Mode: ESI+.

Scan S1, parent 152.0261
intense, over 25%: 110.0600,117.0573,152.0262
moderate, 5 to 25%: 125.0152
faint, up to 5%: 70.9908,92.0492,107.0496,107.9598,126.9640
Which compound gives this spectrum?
Precursor loses HCN to 125.0152. Ion formula C8H7ClN+; adduct and structure open. Retention time: 11.3 min.

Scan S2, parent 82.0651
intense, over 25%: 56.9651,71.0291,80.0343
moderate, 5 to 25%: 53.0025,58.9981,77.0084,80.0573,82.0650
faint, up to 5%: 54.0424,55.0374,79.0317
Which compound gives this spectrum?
Ion formula C5H8N+; adduct and structure open. This ion alone may not settle the call. Much of the strong signal is not assigned to this ion. Retention time: 11.3 min.

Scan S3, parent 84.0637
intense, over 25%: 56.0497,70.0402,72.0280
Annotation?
Likely formula C4H6N2 ([M+H]+, ion C4H7N2+). The selected precursor is its M+1 isotope peak. (p = 0.75). Retention time: 11.4 min.

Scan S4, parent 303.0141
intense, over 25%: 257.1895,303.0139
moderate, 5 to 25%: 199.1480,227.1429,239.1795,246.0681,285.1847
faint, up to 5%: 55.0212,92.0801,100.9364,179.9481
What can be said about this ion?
Ion formula C12H9ClN2NaO4+; adduct and structure open. This ion alone may not settle the call. Retention time: 11.4 min.

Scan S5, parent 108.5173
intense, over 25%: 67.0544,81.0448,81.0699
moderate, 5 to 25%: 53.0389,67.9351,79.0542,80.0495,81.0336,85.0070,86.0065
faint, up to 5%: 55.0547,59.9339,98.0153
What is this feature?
Not annotated. Retention time: 11.4 min.

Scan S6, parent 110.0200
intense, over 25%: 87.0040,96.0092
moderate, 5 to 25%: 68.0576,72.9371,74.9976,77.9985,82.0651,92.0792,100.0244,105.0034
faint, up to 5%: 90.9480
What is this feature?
Likely magnesium adduct ion: MgC2H4N3O+. (p = 0.92). Retention time: 11.4 min.

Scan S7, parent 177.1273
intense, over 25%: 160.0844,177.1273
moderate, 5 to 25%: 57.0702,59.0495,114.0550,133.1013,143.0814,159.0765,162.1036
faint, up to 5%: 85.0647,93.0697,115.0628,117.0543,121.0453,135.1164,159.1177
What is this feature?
Precursor loses H2O to 159.1177. Fragment formulas: 133.1013 C10H13+, 59.0495 C3H7O+, 57.0702 C4H9+. Likely formula C12H16O ([M+H]+, ion C12H17O+). Retention time: 11.5 min.

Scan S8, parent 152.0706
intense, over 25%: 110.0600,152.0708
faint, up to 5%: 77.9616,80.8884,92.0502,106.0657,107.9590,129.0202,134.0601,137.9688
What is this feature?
Precursor loses C2H2O to 110.0600. Fragments: 134.0601 C8H8NO+, 110.0600 C6H8NO+, 106.0657 C7H8N+. [M+H]+ of C8H9NO2, probably Acetaminophen, CC(=O)Nc1ccc(O)cc1. (p = 0.82). Retention time: 11.5 min.
Ranked candidates for C8H9NO2 [M+H]+: 0.82 Acetaminophen, CC(=O)Nc1ccc(O)cc1; 0.18 other

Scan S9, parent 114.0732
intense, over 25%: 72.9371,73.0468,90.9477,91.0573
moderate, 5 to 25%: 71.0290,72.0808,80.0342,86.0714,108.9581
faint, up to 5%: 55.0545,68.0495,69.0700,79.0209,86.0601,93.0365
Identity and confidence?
Not annotated. Retention time: 11.5 min.

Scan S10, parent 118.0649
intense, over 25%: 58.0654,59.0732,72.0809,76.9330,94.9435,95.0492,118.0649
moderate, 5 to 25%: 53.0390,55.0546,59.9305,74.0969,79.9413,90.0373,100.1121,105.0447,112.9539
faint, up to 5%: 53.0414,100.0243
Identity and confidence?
Ion formula C8H8N+; adduct and structure open. Retention time: 11.5 min.

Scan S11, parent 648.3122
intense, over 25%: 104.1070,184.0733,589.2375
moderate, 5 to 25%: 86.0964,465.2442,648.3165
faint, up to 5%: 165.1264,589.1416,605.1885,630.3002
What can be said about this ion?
Fragments: 589.2375 C25H43NaO12P+, 104.1070 C5H14NO+. Best ion formula, uncertain: C28H52NNaO12P+. (p = 0.83). Retention time: 11.5 min.

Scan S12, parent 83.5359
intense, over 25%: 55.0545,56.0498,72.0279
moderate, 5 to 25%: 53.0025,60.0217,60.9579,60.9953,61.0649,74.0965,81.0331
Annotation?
No annotation. Retention time: 11.5 min.

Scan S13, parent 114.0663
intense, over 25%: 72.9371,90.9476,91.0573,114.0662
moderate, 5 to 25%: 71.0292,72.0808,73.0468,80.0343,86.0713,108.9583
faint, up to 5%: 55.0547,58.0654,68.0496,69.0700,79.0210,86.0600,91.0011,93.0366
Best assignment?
Best ion formula, uncertain: C4H8N3O+. The call may need more than this one scan. Much of the strong signal is not assigned to this ion. Retention time: 11.6 min.

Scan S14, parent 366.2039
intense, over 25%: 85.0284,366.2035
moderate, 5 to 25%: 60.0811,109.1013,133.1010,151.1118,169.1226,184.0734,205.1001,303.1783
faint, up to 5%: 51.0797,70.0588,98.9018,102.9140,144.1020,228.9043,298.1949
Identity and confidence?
Small ions: 169.1226 C10H17O2+, 151.1118 C10H15O+, 133.1010 C10H13+, 85.0284 C4H5O2+, 60.0811 C3H10N+. Ranked ion formulas (unconfirmed): C16H33NO6P+ (score 0.18, explains 64%). Retention time: 11.6 min.

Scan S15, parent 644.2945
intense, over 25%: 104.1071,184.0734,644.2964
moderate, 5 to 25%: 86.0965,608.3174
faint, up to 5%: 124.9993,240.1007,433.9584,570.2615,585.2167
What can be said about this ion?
Small ions: 104.1071 C5H14NO+, 86.0965 C5H12N+. Retention time: 11.6 min.

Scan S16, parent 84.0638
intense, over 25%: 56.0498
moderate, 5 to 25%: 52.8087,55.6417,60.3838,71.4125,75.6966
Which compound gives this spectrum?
Likely formula C4H6N2 ([M+H]+, ion C4H7N2+). The selected precursor is its M+1 isotope peak. (p = 0.75). Retention time: 11.6 min.

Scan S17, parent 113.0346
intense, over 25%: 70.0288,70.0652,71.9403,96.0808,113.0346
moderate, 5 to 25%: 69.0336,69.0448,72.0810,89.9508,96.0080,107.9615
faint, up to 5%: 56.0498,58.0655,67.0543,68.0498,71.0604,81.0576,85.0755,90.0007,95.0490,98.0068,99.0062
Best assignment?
Precursor loses NH3 to 96.0080, HNCO to 70.0288, CO2 to 69.0448. Assigned ions: 96.0080 C4H2NO2+, 70.0288 C3H4NO+. Likely formula C4H4N2O2 ([M+H]+, ion C4H5N2O2+). Retention time: 11.6 min.

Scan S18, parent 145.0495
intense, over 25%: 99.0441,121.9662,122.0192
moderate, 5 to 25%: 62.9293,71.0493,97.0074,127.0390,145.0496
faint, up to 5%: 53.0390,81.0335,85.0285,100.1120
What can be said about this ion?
Precursor loses H2O to 127.0390, CH2O2 to 99.0441, C2H2O3 to 71.0493. Fragment formulas: 127.0390 C6H7O3+, 99.0441 C5H7O2+, 81.0335 C5H5O+, 71.0493 C4H7O+. Ion formula C6H9O4+; adduct and structure open. Possibly formed in the source. Much of the strong signal is not assigned to this ion. Retention time: 11.6 min.

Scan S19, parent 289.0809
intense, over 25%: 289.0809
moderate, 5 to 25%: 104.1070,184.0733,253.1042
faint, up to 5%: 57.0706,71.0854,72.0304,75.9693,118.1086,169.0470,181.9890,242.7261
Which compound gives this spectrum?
Precursor loses HCl to 253.1042. Small ions: 104.1070 C5H14NO+, 71.0854 C5H11+. Retention time: 11.6 min.

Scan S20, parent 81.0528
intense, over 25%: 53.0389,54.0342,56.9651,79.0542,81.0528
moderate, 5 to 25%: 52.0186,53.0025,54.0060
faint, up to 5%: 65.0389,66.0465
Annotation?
No annotation. Retention time: 11.7 min.

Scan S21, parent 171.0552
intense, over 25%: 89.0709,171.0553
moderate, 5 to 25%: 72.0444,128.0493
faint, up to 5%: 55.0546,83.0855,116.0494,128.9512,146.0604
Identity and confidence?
Precursor loses HNCO to 128.0493. Small ions: 128.0493 C9H6N+, 116.0494 C8H6N+, 83.0855 C6H11+. Retention time: 11.7 min.

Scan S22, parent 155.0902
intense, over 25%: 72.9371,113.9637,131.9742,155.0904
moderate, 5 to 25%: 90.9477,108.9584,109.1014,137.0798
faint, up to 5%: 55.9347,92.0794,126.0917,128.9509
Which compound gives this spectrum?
Likely inorganic or metal-containing ion. (p = 0.80). Retention time: 11.7 min.

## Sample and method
Source: Homo sapiens
Sample: method: LC-MS/MS positive, data-dependent MS2 setting IE1; material: serum
Project: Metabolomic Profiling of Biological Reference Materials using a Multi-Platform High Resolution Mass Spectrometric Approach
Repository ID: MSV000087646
